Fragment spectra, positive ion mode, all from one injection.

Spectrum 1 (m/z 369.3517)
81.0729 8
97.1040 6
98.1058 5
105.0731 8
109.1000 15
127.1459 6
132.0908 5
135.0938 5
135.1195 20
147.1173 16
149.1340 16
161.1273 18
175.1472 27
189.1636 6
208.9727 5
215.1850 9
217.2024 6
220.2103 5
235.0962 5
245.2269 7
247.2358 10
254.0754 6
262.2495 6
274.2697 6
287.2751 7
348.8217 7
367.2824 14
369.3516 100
The ion is C27H45+. Observed at 11.2 min.

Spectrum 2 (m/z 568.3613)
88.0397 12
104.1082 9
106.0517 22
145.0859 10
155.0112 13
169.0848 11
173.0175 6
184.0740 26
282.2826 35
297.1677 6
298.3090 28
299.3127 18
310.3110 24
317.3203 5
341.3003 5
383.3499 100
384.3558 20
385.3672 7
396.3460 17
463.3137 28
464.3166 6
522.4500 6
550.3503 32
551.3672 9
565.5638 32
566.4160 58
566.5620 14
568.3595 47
Mass differences fit H2O to 550.3503. By mass alone: 88.0397 C3H6NO2+. Observed at 10.4 min.

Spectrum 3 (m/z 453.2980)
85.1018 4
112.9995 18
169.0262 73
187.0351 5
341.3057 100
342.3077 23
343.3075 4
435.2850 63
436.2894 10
Tentatively CCCCCCCCCCCCCCCCCC(=O)OCC(O)COP(=O)(O)OC or a related isomer (C22H45O7P, [M+H]+). Class: Glycerophospholipids. Observed at 10.4 min.
Ranked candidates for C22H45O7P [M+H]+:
  CCCCCCCCCCCCCCCCCC(=O)OCC(O)COP(=O)(O)OC 0.37
  CCCCCCCCCCCCCCCCCC(=O)OC(CO)COP(=O)(O)OC (in silico) 0.03
  other 0.60
Annotated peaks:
  85.1018 C6H13+
  112.9995 CH6O4P+
  169.0262 C4H10O5P+
  341.3057 C21H41O3+ (CH5O4P lost)

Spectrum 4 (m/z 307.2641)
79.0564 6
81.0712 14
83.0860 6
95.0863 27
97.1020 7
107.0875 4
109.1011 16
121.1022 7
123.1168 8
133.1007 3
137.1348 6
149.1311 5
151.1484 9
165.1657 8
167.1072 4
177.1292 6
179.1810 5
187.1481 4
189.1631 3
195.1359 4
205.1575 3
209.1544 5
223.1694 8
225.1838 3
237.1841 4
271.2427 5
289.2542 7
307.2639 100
Likely formula C20H34O2 ([M+H]+, ion C20H35O2+). Observed at 10.5 min.
Annotated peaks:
  83.0860 C6H11+
  95.0863 C7H11+
  97.1020 C7H13+
  109.1011 C8H13+ (C12H22O2 lost)
  121.1022 C9H13+ (C11H22O2 lost)
  123.1168 C9H15+ (C11H20O2 lost)
  151.1484 C11H19+ (C9H16O2 lost)
  167.1072 C10H15O2+ (C10H20 lost)
  179.1810 C13H23+ (C7H12O2 lost)
  209.1544 C13H21O2+ (C7H14 lost)
  223.1694 C14H23O2+ (C6H12 lost)
  271.2427 C20H31+ (2 H2O lost)
  289.2542 C20H33O+ (H2O lost)
  307.2639 precursor

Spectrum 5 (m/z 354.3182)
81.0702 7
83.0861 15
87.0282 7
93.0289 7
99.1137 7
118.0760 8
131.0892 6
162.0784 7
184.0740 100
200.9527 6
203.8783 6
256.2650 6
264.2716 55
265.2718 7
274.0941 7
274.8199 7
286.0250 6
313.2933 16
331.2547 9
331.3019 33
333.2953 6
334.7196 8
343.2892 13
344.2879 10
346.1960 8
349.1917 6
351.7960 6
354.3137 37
By mass alone: 83.0861 C6H11+, 81.0702 C6H9+. Observed at 11.2 min.

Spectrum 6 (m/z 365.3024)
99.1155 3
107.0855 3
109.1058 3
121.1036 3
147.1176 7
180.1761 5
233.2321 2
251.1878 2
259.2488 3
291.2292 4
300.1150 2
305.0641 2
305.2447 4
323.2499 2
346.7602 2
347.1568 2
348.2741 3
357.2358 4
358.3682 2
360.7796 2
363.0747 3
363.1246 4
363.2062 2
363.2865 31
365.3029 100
Tentative formulas, best first: C18H41N2O5+, score 0.54. If C18H41N2O5+: fragments: 348.2741 C18H38NO5+, 305.2447 C15H33N2O4+, 291.2292 C14H31N2O4+, 180.1761 C12H22N+, 147.1176 C11H15+, 107.0855 C8H11+. Observed at 10.7 min.

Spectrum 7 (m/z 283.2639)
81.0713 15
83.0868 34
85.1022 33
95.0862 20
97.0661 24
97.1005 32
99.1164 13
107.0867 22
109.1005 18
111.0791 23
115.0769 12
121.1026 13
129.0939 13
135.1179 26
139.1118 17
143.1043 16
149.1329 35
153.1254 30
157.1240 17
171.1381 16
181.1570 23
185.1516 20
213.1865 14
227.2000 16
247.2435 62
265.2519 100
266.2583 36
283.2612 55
Mass differences fit 2 H2O to 247.2435. By mass alone: 95.0862 C7H11+, 85.1022 C6H13+. Observed at 10.8 min.

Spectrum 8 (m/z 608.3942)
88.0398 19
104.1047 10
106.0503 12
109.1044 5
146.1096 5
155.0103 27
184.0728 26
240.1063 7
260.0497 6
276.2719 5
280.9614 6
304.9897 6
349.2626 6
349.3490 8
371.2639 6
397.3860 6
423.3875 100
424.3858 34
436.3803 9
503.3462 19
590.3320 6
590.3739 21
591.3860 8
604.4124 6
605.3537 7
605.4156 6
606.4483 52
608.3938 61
The ion is C30H59NO9P+. Observed at 11.1 min.

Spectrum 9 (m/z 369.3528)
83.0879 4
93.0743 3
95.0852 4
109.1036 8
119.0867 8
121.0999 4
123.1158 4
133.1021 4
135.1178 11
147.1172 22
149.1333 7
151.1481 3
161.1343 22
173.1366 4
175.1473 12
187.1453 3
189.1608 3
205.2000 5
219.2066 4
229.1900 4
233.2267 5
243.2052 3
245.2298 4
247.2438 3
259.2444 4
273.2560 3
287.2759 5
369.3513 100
The ion is C27H45+. This scan alone may not settle the call. Observed at 10.6 min.

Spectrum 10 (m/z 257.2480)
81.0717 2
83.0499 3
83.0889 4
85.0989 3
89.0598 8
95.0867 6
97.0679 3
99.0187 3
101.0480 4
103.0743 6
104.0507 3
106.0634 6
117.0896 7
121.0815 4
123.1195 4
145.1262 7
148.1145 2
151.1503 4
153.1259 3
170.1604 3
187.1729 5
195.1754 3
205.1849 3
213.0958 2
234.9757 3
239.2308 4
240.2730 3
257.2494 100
Likely formula C16H32O2 ([M+H]+, ion C16H33O2+). Observed at 10.6 min.

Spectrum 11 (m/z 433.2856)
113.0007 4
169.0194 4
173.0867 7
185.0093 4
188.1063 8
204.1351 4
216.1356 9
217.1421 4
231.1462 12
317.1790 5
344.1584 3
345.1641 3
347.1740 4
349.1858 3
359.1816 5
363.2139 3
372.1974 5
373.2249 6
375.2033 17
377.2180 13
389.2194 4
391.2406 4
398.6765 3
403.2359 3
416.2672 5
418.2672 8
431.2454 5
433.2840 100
Mass differences fit C3H6 to 391.2406. Observed at 11.2 min.

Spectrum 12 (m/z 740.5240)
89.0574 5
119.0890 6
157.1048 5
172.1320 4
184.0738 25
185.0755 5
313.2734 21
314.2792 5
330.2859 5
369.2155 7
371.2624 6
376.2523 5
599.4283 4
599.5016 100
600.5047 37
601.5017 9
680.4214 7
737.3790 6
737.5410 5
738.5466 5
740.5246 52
The ion is C41H75NO8P+. This scan alone may not settle the call. Observed at 10.3 min.

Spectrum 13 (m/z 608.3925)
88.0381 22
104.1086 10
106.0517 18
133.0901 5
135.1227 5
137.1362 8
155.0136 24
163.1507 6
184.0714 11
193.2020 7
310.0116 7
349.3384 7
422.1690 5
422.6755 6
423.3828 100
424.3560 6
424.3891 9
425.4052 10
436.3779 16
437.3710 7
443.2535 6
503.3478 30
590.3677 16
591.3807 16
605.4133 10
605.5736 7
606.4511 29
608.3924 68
The ion is C30H59NO9P+. Observed at 11.2 min.

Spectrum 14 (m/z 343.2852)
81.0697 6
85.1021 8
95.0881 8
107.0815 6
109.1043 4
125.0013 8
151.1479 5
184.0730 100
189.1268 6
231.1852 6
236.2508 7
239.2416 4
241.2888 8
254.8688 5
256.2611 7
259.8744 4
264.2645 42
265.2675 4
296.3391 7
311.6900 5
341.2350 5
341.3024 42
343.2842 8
By mass alone: 107.0815 C3H11N2O2+, 85.1021 C6H13+, 81.0697 C6H9+. Observed at 10.4 min.

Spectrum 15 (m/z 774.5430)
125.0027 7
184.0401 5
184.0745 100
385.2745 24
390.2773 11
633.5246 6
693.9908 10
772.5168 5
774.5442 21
Tentative composition C45H77NO7P+. Class: Glycerophospholipids. This scan alone may not settle the call. Observed at 11.0 min.
Annotated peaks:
  184.0401 C11H6NO2+
  184.0745 C5H15NO4P+
  390.2773 C20H41NO4P+
  774.5442 precursor

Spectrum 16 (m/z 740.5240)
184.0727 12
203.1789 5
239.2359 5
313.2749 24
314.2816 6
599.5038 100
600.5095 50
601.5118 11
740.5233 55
The ion is C41H75NO8P+. This scan alone may not settle the call. Observed at 10.7 min.
Annotated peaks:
  313.2749 C19H37O3+
  599.5038 C39H67O4+ (C2H8NO4P lost)
  740.5233 precursor

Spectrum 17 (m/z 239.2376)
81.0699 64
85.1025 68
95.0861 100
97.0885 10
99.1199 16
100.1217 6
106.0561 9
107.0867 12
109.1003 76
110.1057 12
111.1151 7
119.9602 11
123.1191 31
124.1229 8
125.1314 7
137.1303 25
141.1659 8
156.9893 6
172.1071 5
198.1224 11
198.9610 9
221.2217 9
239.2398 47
Tentative composition C16H31O+. Another ion of the same compound would help confirm this. Observed at 10.6 min.

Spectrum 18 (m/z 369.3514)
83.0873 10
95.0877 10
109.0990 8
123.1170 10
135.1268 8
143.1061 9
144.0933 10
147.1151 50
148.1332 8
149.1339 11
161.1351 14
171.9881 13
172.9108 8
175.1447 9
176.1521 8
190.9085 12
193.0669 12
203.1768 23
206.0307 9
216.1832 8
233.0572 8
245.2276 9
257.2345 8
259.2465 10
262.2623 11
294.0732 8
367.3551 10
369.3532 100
The ion is C27H45+. This scan alone may not settle the call. Observed at 11.2 min.

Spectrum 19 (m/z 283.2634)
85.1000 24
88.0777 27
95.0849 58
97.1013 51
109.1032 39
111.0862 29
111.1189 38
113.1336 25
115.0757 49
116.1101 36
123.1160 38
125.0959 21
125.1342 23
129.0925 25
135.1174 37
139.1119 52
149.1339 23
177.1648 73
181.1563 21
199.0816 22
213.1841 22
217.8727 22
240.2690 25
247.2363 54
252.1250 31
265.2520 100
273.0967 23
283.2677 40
The ion is C18H35O2+. Much of the strong signal is not assigned to this ion. Observed at 10.7 min.

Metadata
Sample origin: Mus musculus
Instrument: Bruker impact HD (Q-TOF)
Preparation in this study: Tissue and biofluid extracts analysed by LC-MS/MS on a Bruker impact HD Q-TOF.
Time: embryonic day 17.5
Material: colon
Treatment: saline (vehicle control)
Title: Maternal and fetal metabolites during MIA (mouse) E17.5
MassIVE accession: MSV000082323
